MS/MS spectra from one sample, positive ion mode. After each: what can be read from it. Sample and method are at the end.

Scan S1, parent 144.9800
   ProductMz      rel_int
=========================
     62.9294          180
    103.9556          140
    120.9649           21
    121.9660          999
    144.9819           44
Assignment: Reads as inorganic or metal-containing ion. A better scan would help confirm this. Retention 590 s.

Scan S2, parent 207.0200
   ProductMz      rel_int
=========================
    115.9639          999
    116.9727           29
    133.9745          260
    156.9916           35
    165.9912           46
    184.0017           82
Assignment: Reads as inorganic or metal-containing ion. A better scan would help confirm this. Retention 607 s.

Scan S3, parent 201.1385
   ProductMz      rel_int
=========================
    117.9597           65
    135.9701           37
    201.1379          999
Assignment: Ion formula probably C13H17N2+. A better scan would help confirm this. Retention 587 s.

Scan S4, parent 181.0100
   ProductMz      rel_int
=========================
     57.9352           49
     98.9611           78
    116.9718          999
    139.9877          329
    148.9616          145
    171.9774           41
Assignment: Reads as inorganic or metal-containing ion. Retention 597 s.

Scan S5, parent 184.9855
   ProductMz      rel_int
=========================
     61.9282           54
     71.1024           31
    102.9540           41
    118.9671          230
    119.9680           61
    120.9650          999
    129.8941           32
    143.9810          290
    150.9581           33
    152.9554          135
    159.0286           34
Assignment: Reads as inorganic or metal-containing ion. Retention 593 s.

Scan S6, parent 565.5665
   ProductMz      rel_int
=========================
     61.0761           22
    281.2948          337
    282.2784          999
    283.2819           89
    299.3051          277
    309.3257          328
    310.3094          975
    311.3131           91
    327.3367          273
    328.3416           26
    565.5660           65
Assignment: [M+H]+ of C36H72N2O2; probably N-[2-(hexadecanoylamino)ethyl]octadecanamide, CCCCCCCCCCCCCCCCCC(=O)NCCNC(=O)CCCCCCCCCCCCCCC or a near isomer. Class: Fatty Acyls. Retention 605 s.
Fragment ions: 281.2948 = C18H37N2+; 282.2784 = C18H36NO+; 299.3051 = C18H39N2O+; 309.3257 = C20H41N2+; 310.3094 = C20H40NO+; 327.3367 = C20H43N2O+; 565.5660 = C36H73N2O2+ (precursor)
Possible structures for C36H72N2O2 [M+H]+ (probability): N-[2-(hexadecanoylamino)ethyl]octadecanamide, CCCCCCCCCCCCCCCCCC(=O)NCCNC(=O)CCCCCCCCCCCCCCC 0.73; something else 0.27

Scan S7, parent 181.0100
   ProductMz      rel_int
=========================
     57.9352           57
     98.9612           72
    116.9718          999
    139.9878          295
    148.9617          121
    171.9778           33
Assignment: Reads as inorganic or metal-containing ion. Retention 587 s.

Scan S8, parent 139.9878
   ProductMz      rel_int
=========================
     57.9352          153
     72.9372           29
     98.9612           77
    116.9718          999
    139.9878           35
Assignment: Reads as inorganic or metal-containing ion. Retention 597 s.

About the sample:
Instrument: Q Exactive
Run type: blank
Method: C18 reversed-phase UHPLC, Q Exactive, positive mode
Data set: SEED - Rat Cecum
Accession: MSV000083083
